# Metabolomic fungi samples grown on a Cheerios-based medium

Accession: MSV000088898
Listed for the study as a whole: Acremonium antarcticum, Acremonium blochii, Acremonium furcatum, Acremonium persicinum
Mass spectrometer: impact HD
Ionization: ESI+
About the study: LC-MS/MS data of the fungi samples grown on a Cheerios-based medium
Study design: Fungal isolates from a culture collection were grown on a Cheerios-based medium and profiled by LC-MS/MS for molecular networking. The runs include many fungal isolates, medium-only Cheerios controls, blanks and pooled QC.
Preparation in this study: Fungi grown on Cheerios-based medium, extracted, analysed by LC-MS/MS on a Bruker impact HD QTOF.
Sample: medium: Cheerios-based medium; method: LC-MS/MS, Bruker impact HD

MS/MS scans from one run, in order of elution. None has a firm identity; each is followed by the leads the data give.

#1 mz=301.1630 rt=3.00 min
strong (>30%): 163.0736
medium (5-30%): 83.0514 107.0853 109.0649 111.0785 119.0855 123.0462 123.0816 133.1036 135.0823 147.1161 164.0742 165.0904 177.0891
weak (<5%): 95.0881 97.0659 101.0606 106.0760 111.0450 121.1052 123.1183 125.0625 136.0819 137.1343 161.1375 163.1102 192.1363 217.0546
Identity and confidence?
Low-mass fragments fit 135.0823 C9H11O+. No confident formula. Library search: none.

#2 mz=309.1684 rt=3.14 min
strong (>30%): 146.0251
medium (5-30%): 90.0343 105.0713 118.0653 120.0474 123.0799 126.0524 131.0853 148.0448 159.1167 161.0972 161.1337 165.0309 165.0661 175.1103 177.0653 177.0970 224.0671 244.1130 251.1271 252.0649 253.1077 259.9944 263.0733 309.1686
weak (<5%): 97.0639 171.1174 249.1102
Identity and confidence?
Low-mass fragments fit 105.0713 C8H9+, 90.0343 C6H4N+. No confident formula. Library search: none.

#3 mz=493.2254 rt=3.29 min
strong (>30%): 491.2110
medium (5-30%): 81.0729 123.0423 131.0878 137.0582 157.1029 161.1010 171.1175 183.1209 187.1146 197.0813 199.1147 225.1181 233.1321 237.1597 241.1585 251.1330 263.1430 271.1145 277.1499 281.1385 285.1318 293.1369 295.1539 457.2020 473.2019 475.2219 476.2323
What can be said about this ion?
Low-mass fragments fit 157.1029 C12H13+, 131.0878 C10H11+. No confident formula. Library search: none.

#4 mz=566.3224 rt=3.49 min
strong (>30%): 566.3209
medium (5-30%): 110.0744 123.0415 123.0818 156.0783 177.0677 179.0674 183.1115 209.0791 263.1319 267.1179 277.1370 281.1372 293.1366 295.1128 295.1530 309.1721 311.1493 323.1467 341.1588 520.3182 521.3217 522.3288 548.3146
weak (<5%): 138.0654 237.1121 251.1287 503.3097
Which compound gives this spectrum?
Precursor loses H2O to 548.3146, CH2O2 to 520.3182. No confident formula. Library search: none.

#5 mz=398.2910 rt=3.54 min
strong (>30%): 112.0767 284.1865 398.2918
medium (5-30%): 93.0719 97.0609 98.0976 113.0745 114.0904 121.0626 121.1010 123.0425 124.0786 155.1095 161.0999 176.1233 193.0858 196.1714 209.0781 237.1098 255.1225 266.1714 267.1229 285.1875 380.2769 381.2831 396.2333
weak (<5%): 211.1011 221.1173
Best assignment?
Ion formula C22H40NO5+; adduct and structure open. This scan alone may not settle the call. (p = 0.92).
Assigned peaks: 98.0976: C6H12N+; 112.0767: C6H10NO+; 121.1010: C9H13+; 196.1714: C12H22NO+; 284.1865: C15H26NO4+; 398.2918: C22H40NO5+ (precursor)

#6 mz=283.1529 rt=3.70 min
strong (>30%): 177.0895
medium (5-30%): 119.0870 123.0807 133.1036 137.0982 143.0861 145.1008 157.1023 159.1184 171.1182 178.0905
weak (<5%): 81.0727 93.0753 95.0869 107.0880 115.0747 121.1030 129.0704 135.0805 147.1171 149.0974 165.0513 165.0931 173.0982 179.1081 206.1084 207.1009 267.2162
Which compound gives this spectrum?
Best ion formula, uncertain: C15H23O5+. Another ion of the same compound would help confirm this.

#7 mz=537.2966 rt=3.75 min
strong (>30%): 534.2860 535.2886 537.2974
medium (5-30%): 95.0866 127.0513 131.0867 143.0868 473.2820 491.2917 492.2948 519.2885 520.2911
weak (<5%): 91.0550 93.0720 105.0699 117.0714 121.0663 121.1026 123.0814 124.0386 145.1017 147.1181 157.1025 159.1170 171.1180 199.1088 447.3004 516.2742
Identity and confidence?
Precursor loses H2O to 519.2885, CH2O2 to 491.2917, CH2O2 + H2O to 473.2820. Low-mass fragments fit 171.1180 C13H15+, 143.0868 C11H11+, 131.0867 C10H11+, 95.0866 C7H11+. No confident formula. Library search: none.

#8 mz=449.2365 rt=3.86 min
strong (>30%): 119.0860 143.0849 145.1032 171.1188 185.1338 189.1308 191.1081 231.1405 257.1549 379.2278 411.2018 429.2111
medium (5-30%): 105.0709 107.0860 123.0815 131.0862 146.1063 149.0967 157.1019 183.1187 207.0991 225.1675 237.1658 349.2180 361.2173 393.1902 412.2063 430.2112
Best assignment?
Low-mass fragments fit 171.1188 C13H15+, 157.1019 C12H13+, 145.1032 C11H13+, 131.0862 C10H11+, 119.0860 C9H11+, 107.0860 C8H11+, 105.0709 C8H9+. Ranked ion formulas (unconfirmed): C25H37O5S+ 0.19. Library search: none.
